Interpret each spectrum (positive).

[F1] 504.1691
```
[57.034] 109 [C3H5O+]
[81.034] 59 [C5H5O+]
[85.028] 41 [C4H5O2+]
[96.044] 58 [C5H6NO+]
[97.028] 79 [C5H5O2+]
[109.028] 1000 [C6H5O2+]
[110.032] 63
[115.039] 82 [C5H7O3+]
[126.055] 37
[127.039] 319 [C6H7O3+]
[139.039] 69 [C7H7O3+]
[156.065] 95 [C7H10NO3+]
[169.049] 291 [C8H9O4+]
```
Best ion formula, uncertain: C21H30NO13+. Class: Carboxylic acids and derivatives. It comes off at 238 s.

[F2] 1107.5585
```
[73.029] 232 [C3H5O2+]
[85.028] 647 [C4H5O2+]
[91.039] 315 [C3H7O3+]
[95.085] 338 [C7H11+]
[97.028] 449 [C5H5O2+]
[109.101] 325 [C8H13+]
[121.101] 202 [C9H13+]
[127.039] 389 [C6H7O3+]
[135.117] 229 [C10H15+]
[141.018] 1000 [C6H5O4+]
[145.049] 557 [C6H9O4+]
[147.117] 196 [C11H15+]
[149.132] 307 [C11H17+]
[159.029] 201 [C6H7O5+]
[161.132] 202 [C12H17+]
[163.060] 477 [C6H11O5+]
[175.148] 190 [C13H19+]
[177.164] 212 [C13H21+]
[189.164] 267 [C14H21+]
[201.164] 293 [C15H21+]
[203.179] 231 [C15H23+]
[215.179] 199 [C16H23+]
[219.174] 190 [C15H23O+]
[421.346] 723 [C30H45O+]
[422.350] 199
[439.357] 699 [C30H47O2+]
[440.360] 184
[457.367] 381 [C30H49O3+]
```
[M+H]+ of C53H86O24; a weak lead is CC1(C)CC2C3=CCC4C5(C)CCC(OC6OC(C(=O)O)C(O)C(O)C6OC6OC(CO)C(O)C(O)C6OC6OC(CO)C(O)C(O)C6O)C(C)(CO)C5CCC4(C)C3(C)CCC2(C)C(OC2OCC(O)C(O)C2O)C1O or something close to it. It comes off at 238 s.
Candidates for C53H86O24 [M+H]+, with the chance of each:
0.30 Soyasaponin A2, CC1(C)CC2C3=CCC4C5(C)CCC(OC6OC(C(=O)O)C(O)C(O)C6OC6OC(CO)C(O)C(O)C6O)C(C)(CO)C5CCC4(C)C3(C)CCC2(C)C(OC2OCC(O)C(OC3OC(CO)C(O)C(O)C3O)C2O)C1O
0.12 CC1(C)CC2C3=CCC4C5(C)CCC(OC6OC(C(=O)O)C(O)C(O)C6OC6OC(CO)C(O)C(O)C6O)C(C)(CO)C5CCC4(C)C3(C)CCC2(C)C(OC2OCC(O)C(O)C2OC2OC(CO)C(O)C(O)C2O)C1O
0.06 CC1(C)CC2C3=CCC4C5(C)CCC(OC6OC(C(=O)O)C(O)C(O)C6OC6OC(CO)C(O)C(O)C6OC6OC(CO)C(O)C(O)C6O)C(C)(CO)C5CCC4(C)C3(C)CCC2(C)C(OC2OCC(O)C(O)C2O)C1O
0.06 CC1(C)CC(O)C2(CO)C(O)CC3(C)C(=CCC4C5(C)CCC(OC6OC(C(=O)O)C(O)C(OC7OCC(O)C(O)C7OC7OC(CO)C(O)C(O)C7O)C6OC6OC(CO)C(O)C(O)C6O)C(C)(C)C5CCC43C)C2C1
0.46 something else

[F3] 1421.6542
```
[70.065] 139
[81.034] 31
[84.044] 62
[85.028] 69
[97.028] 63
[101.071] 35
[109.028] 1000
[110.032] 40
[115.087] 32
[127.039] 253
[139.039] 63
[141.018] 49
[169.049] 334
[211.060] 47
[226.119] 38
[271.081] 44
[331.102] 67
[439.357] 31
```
By mass alone: 85.028 C4H5O2+, 84.044 C4H6NO+, 70.065 C4H8N+. It comes off at 242 s.

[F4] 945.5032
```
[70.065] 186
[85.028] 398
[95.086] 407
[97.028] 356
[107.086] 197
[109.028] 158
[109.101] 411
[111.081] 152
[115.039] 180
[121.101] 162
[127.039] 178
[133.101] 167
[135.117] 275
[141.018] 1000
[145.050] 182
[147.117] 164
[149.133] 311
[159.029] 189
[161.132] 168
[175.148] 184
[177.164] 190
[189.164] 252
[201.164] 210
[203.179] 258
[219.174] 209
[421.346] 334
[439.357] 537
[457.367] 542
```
By mass alone: 161.132 C12H17+, 149.133 C11H17+, 147.117 C11H15+, 135.117 C10H15+, 133.101 C10H13+, 121.101 C9H13+, 115.039 C5H7O3+, 111.081 C7H11O+, 109.101 C8H13+, 109.028 C6H5O2+, 107.086 C8H11+, 95.086 C7H11+, 85.028 C4H5O2+, 70.065 C4H8N+. Often a marker: 70.065 (proline immonium); isomers are possible. It comes off at 242 s.

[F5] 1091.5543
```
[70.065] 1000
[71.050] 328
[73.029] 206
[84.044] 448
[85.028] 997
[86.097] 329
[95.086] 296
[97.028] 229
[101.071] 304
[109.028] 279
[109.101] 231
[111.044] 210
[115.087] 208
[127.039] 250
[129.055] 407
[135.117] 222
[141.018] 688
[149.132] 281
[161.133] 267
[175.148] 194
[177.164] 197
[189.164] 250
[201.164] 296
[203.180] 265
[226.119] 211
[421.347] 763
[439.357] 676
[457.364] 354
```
By mass alone: 161.133 C12H17+, 149.132 C11H17+, 135.117 C10H15+, 129.055 C6H9O3+, 115.087 C5H11N2O+, 109.101 C8H13+, 101.071 C4H9N2O+, 95.086 C7H11+, 86.097 C5H12N+, 85.028 C4H5O2+, 84.044 C4H6NO+, 73.029 C3H5O2+, 71.050 C4H7O+, 70.065 C4H8N+. Often a marker: 86.097 (leucine or isoleucine immonium), 84.044 (glutamate or glutamine fragment), 70.065 (proline immonium); isomers are possible. It comes off at 243 s.

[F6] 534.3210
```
[60.081] 35
[86.096] 148 [C5H12N+]
[104.107] 514 [C5H14NO+]
[125.000] 48 [C2H6O4P+]
[184.073] 1000 [C5H15NO4P+]
[185.077] 46
[516.309] 91 [C26H47NO7P+ loss of H2O]
```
Likely the lipid PC 18:2 (C26H48NO8P, [M+H]+). It comes off at 245 s.

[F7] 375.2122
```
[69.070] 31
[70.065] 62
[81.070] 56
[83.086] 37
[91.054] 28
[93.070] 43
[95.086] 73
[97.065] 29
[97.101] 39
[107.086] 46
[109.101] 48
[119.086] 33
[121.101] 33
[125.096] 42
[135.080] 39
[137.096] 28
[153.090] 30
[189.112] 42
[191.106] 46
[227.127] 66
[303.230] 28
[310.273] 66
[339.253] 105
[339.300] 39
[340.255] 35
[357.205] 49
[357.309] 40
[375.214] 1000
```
By mass alone: 121.101 C9H13+, 119.086 C9H11+, 109.101 C8H13+, 107.086 C8H11+, 97.101 C7H13+, 95.086 C7H11+, 93.070 C7H9+, 91.054 C7H7+, 83.086 C6H11+, 81.070 C6H9+, 70.065 C4H8N+, 69.070 C5H9+. Often a marker: 91.054 (benzyl or tropylium), 70.065 (proline immonium); isomers are possible. It comes off at 246 s.

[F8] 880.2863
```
[109.028] 181 [C6H5O2+]
[127.039] 90 [C6H7O3+]
[145.028] 126 [C9H5O2+]
[169.049] 160 [C8H9O4+]
[177.055] 1000 [C10H9O3+]
[178.058] 87
[303.086] 43 [C16H15O6+]
[345.097] 62 [C18H17O7+]
```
[M+NH4]+ of C40H46O21; a weak lead is COc1cc(C=CC(=O)OCC2OC(COC(C)=O)(OC3OC(COC(C)=O)C(O)C(OC(C)=O)C3OC(C)=O)C(OC(=O)C=Cc3ccc(O)c(OC)c3)C2O)ccc1O or something close to it. Class: Carboxylic acids and derivatives. It comes off at 250 s.
Candidates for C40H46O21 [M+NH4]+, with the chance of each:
0.30 COc1cc(C=CC(=O)OCC2OC(COC(C)=O)(OC3OC(COC(C)=O)C(OC(C)=O)C(O)C3OC(C)=O)C(OC(=O)C=Cc3ccc(O)c(OC)c3)C2O)ccc1O
0.19 COc1cc(C=CC(=O)OCC2OC(COC(C)=O)(OC3OC(COC(C)=O)C(O)C(OC(C)=O)C3OC(C)=O)C(OC(=O)C=Cc3ccc(O)c(OC)c3)C2O)ccc1O
0.09 COc1cc(C=CC(=O)OCC2OC(COC(C)=O)(OC3OC(COC(C)=O)C(OC(C)=O)C(OC(C)=O)C3O)C(OC(=O)C=Cc3ccc(O)c(OC)c3)C2O)ccc1O
0.42 something else

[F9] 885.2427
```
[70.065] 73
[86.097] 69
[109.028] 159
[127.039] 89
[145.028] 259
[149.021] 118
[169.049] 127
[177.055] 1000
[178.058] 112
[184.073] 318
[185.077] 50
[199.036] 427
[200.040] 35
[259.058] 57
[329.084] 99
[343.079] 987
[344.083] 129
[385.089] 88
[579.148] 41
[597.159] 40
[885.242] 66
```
By mass alone: 86.097 C5H12N+, 70.065 C4H8N+. It comes off at 250 s.

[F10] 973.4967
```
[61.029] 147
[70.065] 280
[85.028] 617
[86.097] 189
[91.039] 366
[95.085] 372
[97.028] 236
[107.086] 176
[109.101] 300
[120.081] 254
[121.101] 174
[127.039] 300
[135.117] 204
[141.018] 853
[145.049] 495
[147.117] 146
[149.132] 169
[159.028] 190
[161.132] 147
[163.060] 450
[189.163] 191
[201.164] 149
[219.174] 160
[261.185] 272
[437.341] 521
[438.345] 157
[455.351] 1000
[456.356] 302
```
By mass alone: 161.132 C12H17+, 149.132 C11H17+, 147.117 C11H15+, 135.117 C10H15+, 121.101 C9H13+, 120.081 C8H10N+, 109.101 C8H13+, 107.086 C8H11+, 95.085 C7H11+, 91.039 C3H7O3+, 86.097 C5H12N+, 85.028 C4H5O2+, 70.065 C4H8N+, 61.029 C2H5O2+. Often a marker: 120.081 (phenylalanine immonium), 86.097 (leucine or isoleucine immonium), 70.065 (proline immonium); isomers are possible. It comes off at 250 s.

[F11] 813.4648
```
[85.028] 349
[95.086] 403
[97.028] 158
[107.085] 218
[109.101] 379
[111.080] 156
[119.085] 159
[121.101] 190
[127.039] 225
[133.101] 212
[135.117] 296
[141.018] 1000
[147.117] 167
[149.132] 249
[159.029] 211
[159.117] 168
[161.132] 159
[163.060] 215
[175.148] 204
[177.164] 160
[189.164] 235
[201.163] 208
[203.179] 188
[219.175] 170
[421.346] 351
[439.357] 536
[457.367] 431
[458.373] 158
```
By mass alone: 161.132 C12H17+, 159.117 C12H15+, 149.132 C11H17+, 147.117 C11H15+, 135.117 C10H15+, 133.101 C10H13+, 121.101 C9H13+, 119.085 C9H11+, 109.101 C8H13+, 107.085 C8H11+, 95.086 C7H11+, 85.028 C4H5O2+. It comes off at 251 s.

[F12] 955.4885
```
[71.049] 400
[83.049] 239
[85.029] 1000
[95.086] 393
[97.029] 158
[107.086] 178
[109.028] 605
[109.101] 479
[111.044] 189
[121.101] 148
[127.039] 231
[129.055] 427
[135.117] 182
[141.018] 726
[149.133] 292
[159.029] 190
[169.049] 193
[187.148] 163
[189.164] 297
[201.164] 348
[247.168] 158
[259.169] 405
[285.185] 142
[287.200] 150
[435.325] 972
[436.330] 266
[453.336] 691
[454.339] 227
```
By mass alone: 149.133 C11H17+, 135.117 C10H15+, 121.101 C9H13+, 109.101 C8H13+, 107.086 C8H11+, 97.029 C5H5O2+, 95.086 C7H11+, 85.029 C4H5O2+, 83.049 C5H7O+, 71.049 C4H7O+. It comes off at 251 s.

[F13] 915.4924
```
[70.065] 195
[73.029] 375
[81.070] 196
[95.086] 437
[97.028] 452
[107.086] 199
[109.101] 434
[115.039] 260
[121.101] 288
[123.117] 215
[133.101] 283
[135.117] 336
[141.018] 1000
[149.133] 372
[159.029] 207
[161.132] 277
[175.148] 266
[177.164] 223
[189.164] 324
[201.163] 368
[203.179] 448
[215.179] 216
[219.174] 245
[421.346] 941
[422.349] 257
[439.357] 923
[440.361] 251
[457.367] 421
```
By mass alone: 161.132 C12H17+, 149.133 C11H17+, 135.117 C10H15+, 133.101 C10H13+, 123.117 C9H15+, 121.101 C9H13+, 115.039 C5H7O3+, 109.101 C8H13+, 107.086 C8H11+, 95.086 C7H11+, 81.070 C6H9+, 73.029 C3H5O2+, 70.065 C4H8N+. Often a marker: 70.065 (proline immonium); isomers are possible. It comes off at 252 s.

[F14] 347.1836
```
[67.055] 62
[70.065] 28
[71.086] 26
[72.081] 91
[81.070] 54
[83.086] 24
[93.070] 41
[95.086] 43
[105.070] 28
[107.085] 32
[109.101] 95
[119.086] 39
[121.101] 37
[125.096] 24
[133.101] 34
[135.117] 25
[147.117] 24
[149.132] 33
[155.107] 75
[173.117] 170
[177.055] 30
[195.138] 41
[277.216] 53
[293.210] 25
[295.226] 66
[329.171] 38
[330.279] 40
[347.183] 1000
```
By mass alone: 149.132 C11H17+, 147.117 C11H15+, 135.117 C10H15+, 133.101 C10H13+, 121.101 C9H13+, 119.086 C9H11+, 109.101 C8H13+, 107.085 C8H11+, 105.070 C8H9+, 95.086 C7H11+, 93.070 C7H9+, 83.086 C6H11+, 81.070 C6H9+, 72.081 C4H10N+, 71.086 C5H11+, 70.065 C4H8N+, 67.055 C5H7+. Often a marker: 70.065 (proline immonium); isomers are possible. It comes off at 253 s.

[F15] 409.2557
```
[67.055] 21 [C5H7+]
[71.086] 22 [C5H11+]
[79.054] 22 [C6H7+]
[81.070] 28 [C6H9+]
[91.054] 20 [C7H7+]
[93.070] 28 [C7H9+]
[95.086] 24 [C7H11+]
[97.101] 17 [C7H13+]
[99.080] 22 [C6H11O+]
[105.070] 22 [C8H9+]
[107.086] 18 [C8H11+]
[109.101] 16 [C8H13+]
[114.066] 63
[119.085] 26 [C9H11+]
[121.101] 17 [C9H13+]
[125.096] 17 [C8H13O+]
[133.101] 16 [C10H13+]
[135.117] 18 [C10H15+]
[151.112] 35 [C10H15O+]
[161.133] 17 [C12H17+]
[189.112] 22 [C9H17O4+]
[263.081] 22
[277.216] 67 [C18H29O2+ loss of C3H9NaO4]
[295.226] 27
[309.087] 18
[369.193] 22
[391.335] 21
[409.256] 1000 [precursor]
```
Best ion formula, uncertain: C21H38NaO6+. This ion alone may not settle the call. It comes off at 254 s.

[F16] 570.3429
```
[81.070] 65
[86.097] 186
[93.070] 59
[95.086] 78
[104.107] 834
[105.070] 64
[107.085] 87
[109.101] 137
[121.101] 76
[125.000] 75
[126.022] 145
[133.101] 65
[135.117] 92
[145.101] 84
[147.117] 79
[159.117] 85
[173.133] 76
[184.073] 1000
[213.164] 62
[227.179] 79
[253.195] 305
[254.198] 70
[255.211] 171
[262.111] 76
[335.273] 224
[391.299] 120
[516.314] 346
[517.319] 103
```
Neutral losses: 3 H2O to 516.314. By mass alone: 173.133 C13H17+, 159.117 C12H15+, 147.117 C11H15+, 145.101 C11H13+, 135.117 C10H15+, 133.101 C10H13+, 121.101 C9H13+, 109.101 C8H13+, 107.085 C8H11+, 105.070 C8H9+, 104.107 C5H14NO+, 95.086 C7H11+, 93.070 C7H9+, 86.097 C5H12N+, 81.070 C6H9+. Often a marker: 104.107 (choline); isomers are possible. It comes off at 256 s.

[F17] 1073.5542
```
[71.049] 203 [C4H7O+]
[81.070] 119 [C6H9+]
[85.029] 582 [C4H5O2+]
[95.086] 293 [C7H11+]
[107.085] 145 [C8H11+]
[109.101] 257 [C8H13+]
[119.086] 104 [C9H11+]
[121.101] 165 [C9H13+]
[123.117] 137 [C9H15+]
[129.055] 212 [C6H9O3+]
[133.101] 111 [C10H13+]
[135.117] 139 [C10H15+]
[141.018] 434 [C6H5O4+]
[147.117] 134 [C11H15+]
[149.133] 167 [C11H17+]
[161.133] 124 [C12H17+]
[163.148] 109 [C12H19+]
[175.148] 116 [C13H19+]
[177.164] 192 [C13H21+]
[189.164] 203 [C14H21+]
[191.179] 121 [C14H23+]
[201.164] 229 [C15H21+]
[203.179] 300 [C15H23+]
[217.195] 226 [C16H25+]
[229.195] 113 [C17H25+]
[405.351] 257 [C30H45+]
[423.362] 1000 [C30H47O+]
[424.365] 291
```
[M+H]+ of C53H84O22; a weak lead is CC1OC(OC2C(O)C(OC3CCC4(C)C(CCC5(C)C4CC=C4C6CC(C)(C)CCC6(C(=O)OC6OC(CO)C(O)C(O)C6OC6OCC(O)C(O)C6O)CCC45C)C3(C)C)OC(C(=O)O)C2O)C(O)C(O)C1O or something close to it. It comes off at 257 s.

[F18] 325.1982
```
[67.055] 121 [C5H7+]
[79.054] 153 [C6H7+]
[81.070] 793 [C6H9+]
[91.054] 95 [C7H7+]
[93.070] 178 [C7H9+]
[95.086] 184 [C7H11+]
[105.070] 126 [C8H9+]
[107.049] 99 [C7H7O+]
[107.085] 126 [C8H11+]
[109.065] 1000 [C7H9O+]
[109.101] 135 [C8H13+]
[111.080] 978 [C7H11O+]
[119.086] 147 [C9H11+]
[121.101] 102 [C9H13+]
[123.080] 118 [C8H11O+]
[131.085] 101 [C10H11+ loss of C8H18O5]
[133.101] 146 [C10H13+ loss of C8H16O5]
[135.080] 140 [C9H11O+ loss of C9H18O4]
[145.101] 103 [C11H13+ loss of C7H16O5]
[159.081] 132 [C11H11O+ loss of C7H18O4]
[159.117] 103 [C12H15+ loss of C6H14O5]
[161.096] 104 [C11H13O+ loss of C7H16O4]
[233.153] 116 [C15H21O2+ loss of C3H8O3]
[261.185] 120 [C17H25O2+ loss of CH2O2 + H2O]
[271.169] 161 [C18H23O2+ loss of 3 H2O]
[289.179] 574 [C18H25O3+ loss of 2 H2O]
[290.182] 113
[307.186] 130
```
Likely formula C18H28O5 ([M+H]+, ion C18H29O5+). It comes off at 258 s.

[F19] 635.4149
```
[81.070] 188 [C6H9+]
[95.086] 506 [C7H11+]
[107.086] 236 [C8H11+]
[109.101] 475 [C8H13+]
[119.086] 165 [C9H11+]
[121.101] 251 [C9H13+]
[123.117] 160 [C9H15+]
[133.101] 196 [C10H13+]
[135.117] 215 [C10H15+]
[141.018] 1000 [C6H5O4+]
[147.117] 208 [C11H15+]
[149.133] 239 [C11H17+]
[159.029] 138 [C6H7O5+]
[161.132] 245 [C12H17+]
[163.148] 279 [C12H19+]
[175.148] 204 [C13H19+]
[177.164] 242 [C13H21+]
[187.148] 136 [C14H19+]
[189.164] 254 [C14H21+]
[201.164] 230 [C15H21+]
[203.180] 474 [C15H23+]
[215.180] 198 [C16H23+]
[217.195] 221 [C16H25+]
[229.195] 210 [C17H25+]
[247.206] 162 [C17H27O+]
[423.362] 450 [C30H47O+]
[424.365] 141
[441.373] 210 [C30H49O2+ loss of C6H10O7]
```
Likely formula C36H58O9 ([M+H]+, ion C36H59O9+). It comes off at 259 s.
Candidates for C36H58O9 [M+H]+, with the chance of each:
0.17 soyasapogenol B 3-O-beta-glucuronide, CC1(C)CC(O)C2(C)CCC3(C)C(=CCC4C5(C)CCC(OC6OC(C(=O)O)C(O)C(O)C6O)C(C)(CO)C5CCC43C)C2C1
0.83 something else

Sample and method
Sample origin: Mus musculus
Mass spectrometer: Q Exactive
Study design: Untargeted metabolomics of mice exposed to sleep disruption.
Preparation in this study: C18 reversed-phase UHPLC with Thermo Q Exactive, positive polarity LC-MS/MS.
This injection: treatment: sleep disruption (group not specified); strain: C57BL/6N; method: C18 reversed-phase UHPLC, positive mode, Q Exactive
Dataset: ONR MouseStudy
Repository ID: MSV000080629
